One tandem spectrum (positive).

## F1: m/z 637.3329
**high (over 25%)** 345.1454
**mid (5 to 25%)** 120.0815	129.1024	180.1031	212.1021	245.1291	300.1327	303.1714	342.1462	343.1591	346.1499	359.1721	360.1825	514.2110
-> By mass alone: 129.1024 C6H13N2O+, 120.0815 C8H10N+. Elutes at 4.3 min.

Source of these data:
Organism: Acinonyx jubatus
Acquired on: maXis
Preparation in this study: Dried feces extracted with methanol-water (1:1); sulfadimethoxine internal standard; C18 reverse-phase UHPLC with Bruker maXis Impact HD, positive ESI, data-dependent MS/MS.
Run details: material: feces; method: C18 positive ESI maXis; health: healthy; time: DAY 21
Title: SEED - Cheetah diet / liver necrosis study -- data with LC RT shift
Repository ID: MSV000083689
